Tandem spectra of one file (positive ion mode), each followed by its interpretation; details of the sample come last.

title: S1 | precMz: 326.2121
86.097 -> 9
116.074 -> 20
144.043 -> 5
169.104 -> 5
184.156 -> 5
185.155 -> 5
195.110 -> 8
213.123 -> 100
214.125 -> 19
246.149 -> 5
Tentative composition C16H28N3O4+. A better scan would help confirm this. Retention time: 1.7 min.
Annotated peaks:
- m/z 246.149 C15H20NO2+
- m/z 213.123 C10H17N2O3+
- m/z 185.155 C11H21O2+
- m/z 144.043 C9H6NO+
- m/z 86.097 C5H12N+
Structure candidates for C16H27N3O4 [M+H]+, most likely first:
- Ile-Pro-Pro, CCC(C)C(N)C(=O)N1CCCC1C(=O)N1CCCC1C(=O)O 19%
- Leu-Pro-Pro, CC(C)CC(N)C(=O)N1CCCC1C(=O)N1CCCC1C(=O)O 18%
- Pro-Ile-Pro, CCC(C)C(NC(=O)C1CCCN1)C(=O)N1CCCC1C(=O)O 3%
- other 60%

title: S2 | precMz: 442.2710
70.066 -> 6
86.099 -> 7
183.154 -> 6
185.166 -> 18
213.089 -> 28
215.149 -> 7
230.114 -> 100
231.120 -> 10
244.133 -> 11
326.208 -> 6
Ion C20H36N5O6+, likely [M+H]+ of C20H35N5O6; structure open. Retention time: 1.8 min.
Annotated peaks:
- m/z 326.208 C16H28N3O4+
- m/z 231.120 C11H19O5+
- m/z 230.114 C9H16N3O4+
- m/z 215.149 C9H19N4O2+
- m/z 185.166 C10H21N2O+
- m/z 70.066 C4H8N+
Structure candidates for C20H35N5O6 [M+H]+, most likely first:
- CCC(C)C(N)C(=O)NC(C(=O)N1CCCC1C(=O)NC(CC(N)=O)C(=O)O)C(C)C (in silico) 6%
- CC(C)CC(N)C(=O)NC(C(=O)N1CCCC1C(=O)NC(CC(N)=O)C(=O)O)C(C)C (in silico) 4%
- other 90%

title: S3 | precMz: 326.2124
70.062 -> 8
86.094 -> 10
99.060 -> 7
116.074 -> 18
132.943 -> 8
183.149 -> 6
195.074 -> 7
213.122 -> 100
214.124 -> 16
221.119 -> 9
Tentative composition C21H28NO2+. A better scan would help confirm this. Some main peaks are unassigned, so the spectrum may be mixed. Retention time: 1.8 min.

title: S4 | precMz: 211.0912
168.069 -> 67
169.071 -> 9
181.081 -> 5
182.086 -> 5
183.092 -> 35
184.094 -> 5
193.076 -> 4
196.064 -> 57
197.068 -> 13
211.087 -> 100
Tentative composition C10H15N2OS+. Another ion of the same compound would help confirm this. Retention time: 1.8 min.

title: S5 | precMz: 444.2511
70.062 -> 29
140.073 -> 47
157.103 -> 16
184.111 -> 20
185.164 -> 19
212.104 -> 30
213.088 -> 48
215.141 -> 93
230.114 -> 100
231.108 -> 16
Ion C19H34N5O7+, likely [M+H]+ of C19H33N5O7; structure open. A better scan would help confirm this. Retention time: 1.7 min.
Annotated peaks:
- m/z 231.108 C8H15N4O4+
- m/z 230.114 C9H16N3O4+
- m/z 213.088 C9H13N2O4+
- m/z 212.104 C9H14N3O3+
- m/z 185.164 C10H21N2O+
- m/z 184.111 C13H14N+

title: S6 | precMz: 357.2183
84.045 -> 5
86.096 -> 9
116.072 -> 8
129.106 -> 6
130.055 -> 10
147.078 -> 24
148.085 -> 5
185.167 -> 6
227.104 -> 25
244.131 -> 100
Tentatively Ile-Pro-Gln, CCC(C)C(N)C(=O)N1CCCC1C(=O)NC(CCC(N)=O)C(=O)O or a related isomer (C16H28N4O5, [M+H]+). Retention time: 1.7 min.
Annotated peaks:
- m/z 185.167 C10H21N2O+
- m/z 116.072 C5H10NO2+
- m/z 86.096 C5H12N+
- m/z 84.045 C4H6NO+
Structure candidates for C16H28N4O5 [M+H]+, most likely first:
- Ile-Pro-Gln, CCC(C)C(N)C(=O)N1CCCC1C(=O)NC(CCC(N)=O)C(=O)O 38%
- Leu-Pro-Gln, CC(C)CC(N)C(=O)N1CCCC1C(=O)NC(CCC(N)=O)C(=O)O 20%
- other 42%

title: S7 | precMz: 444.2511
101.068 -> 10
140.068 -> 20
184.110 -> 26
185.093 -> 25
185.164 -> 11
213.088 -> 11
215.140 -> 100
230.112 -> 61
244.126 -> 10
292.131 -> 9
Tentative composition C19H34N5O7+. A better scan would help confirm this. Retention time: 1.7 min.
Annotated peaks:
- m/z 215.140 C10H19N2O3+
- m/z 213.088 C9H13N2O4+
- m/z 185.164 C10H21N2O+
- m/z 185.093 C8H13N2O3+

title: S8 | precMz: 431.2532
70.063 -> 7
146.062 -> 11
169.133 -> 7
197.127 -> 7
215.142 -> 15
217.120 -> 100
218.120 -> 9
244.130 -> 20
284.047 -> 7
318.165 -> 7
Ion C19H35N4O7+, likely [M+H]+ of C19H34N4O7; structure open. A better scan would help confirm this. Retention time: 1.7 min.
Annotated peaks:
- m/z 318.165 C13H24N3O6+
- m/z 244.130 C10H18N3O4+
- m/z 218.120 C13H16NO2+
- m/z 215.142 C15H19O+
- m/z 197.127 C10H17N2O2+
- m/z 169.133 C9H17N2O+

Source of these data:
Species: Pseudomonas aeruginosa
Mass spectrometer: microTOF LC
Extract: ethyl acetate/methanol
Strain: PA14
Genotype: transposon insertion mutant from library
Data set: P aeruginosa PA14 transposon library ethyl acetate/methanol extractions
